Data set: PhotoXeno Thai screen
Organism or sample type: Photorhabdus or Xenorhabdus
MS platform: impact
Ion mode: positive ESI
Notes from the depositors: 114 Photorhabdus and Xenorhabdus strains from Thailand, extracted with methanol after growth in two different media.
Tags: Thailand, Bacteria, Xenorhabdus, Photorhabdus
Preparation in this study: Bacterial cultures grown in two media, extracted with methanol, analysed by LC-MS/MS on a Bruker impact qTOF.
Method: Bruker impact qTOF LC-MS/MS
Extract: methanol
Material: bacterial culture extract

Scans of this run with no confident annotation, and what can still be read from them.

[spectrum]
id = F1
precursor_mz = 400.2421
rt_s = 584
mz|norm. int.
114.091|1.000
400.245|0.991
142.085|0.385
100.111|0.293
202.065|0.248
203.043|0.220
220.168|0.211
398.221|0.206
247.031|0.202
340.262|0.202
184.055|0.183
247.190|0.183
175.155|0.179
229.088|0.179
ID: The ion is C22H35NNaO4+. Another ion of the same compound would help confirm this.

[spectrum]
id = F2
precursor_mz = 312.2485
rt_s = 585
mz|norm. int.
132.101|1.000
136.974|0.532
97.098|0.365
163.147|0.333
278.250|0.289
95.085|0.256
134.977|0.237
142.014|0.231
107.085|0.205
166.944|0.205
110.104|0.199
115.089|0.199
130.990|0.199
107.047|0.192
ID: Tentative composition C18H34NO3+. A better scan would help confirm this. Some main peaks are unassigned, so the spectrum may be mixed.

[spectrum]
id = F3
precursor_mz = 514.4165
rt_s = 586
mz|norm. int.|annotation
326.243|1.000|C17H32N3O3+
142.086|0.653|C7H12NO2+
100.111|0.617|C6H14N+
340.259|0.609|C18H34N3O3+
114.090|0.597|C6H12NO+
220.167|0.501|C14H22NO+
213.159|0.399|C11H21N2O2+
396.799|0.376|
283.717|0.364|
389.795|0.299|
196.133|0.274|C11H18NO2+
235.180|0.255|C14H23N2O+
249.195|0.253|C15H25N2O+
276.710|0.253|
ID: Likely formula C28H55N3O5 ([M+H]+, ion C28H56N3O5+). A better scan would help confirm this. Estimated probability 0.88.
Candidates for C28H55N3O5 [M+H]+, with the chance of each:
  CCCCCCCCCCCCCC(O)CC(=O)NC(C(=O)NC(CCCCN)C(=O)O)C(C)CC (in silico) 0.08
  CCCCCCCCCCCCCC(O)CC(=O)NC(CC(C)C)C(=O)NC(CCCCN)C(=O)O (in silico) 0.03
  other 0.89

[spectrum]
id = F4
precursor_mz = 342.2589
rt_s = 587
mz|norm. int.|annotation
132.101|1.000|C6H14NO2+
95.084|0.387|C7H11+
109.100|0.249|C8H13+
119.085|0.108|C9H11+
133.103|0.098|
278.248|0.098|C18H32NO+
130.086|0.085|C6H12NO2+
175.148|0.084|C13H19+
324.253|0.066|C19H34NO3+
107.085|0.056|C8H11+
105.068|0.046|C8H9+
97.100|0.041|C7H13+
96.088|0.040|
ID: Tentative composition C19H36NO4+. Estimated probability 0.75.

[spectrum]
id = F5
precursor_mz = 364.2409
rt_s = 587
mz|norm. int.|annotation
364.245|1.000|precursor
251.162|0.216|
252.165|0.046|
154.083|0.031|C6H13NNaO2+
132.101|0.026|C6H14NO2+
98.095|0.016|C6H12N+
224.091|0.014|
318.239|0.012|C18H33NNaO2+
129.101|0.011|
96.085|0.009|
230.070|0.009|
257.197|0.009|
98.069|0.009|
ID: Tentative composition C19H35NNaO4+. Estimated probability 0.53.

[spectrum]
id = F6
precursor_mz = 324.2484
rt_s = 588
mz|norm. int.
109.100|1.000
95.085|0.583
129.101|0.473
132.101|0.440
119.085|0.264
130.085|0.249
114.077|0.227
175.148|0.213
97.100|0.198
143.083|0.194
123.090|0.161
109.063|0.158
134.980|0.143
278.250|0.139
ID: Tentative composition C19H34NO3+. A better scan would help confirm this.

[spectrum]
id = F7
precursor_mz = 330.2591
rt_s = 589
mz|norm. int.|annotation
132.101|1.000|C6H14NO2+
129.101|0.387|
276.161|0.331|
95.084|0.325|C7H11+
257.195|0.130|
97.099|0.122|C7H13+
139.033|0.094|
132.962|0.090|
175.033|0.090|
109.100|0.081|C8H13+
98.094|0.079|C6H12N+
127.086|0.075|
300.290|0.075|
111.091|0.070|
ID: Tentative composition C18H36NO4+. Estimated probability 0.60.

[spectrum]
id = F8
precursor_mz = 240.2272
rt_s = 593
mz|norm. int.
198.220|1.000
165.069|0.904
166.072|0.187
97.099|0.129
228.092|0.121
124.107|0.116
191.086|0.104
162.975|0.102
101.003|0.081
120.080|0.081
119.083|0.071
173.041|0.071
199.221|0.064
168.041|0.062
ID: No confident formula. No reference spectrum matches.
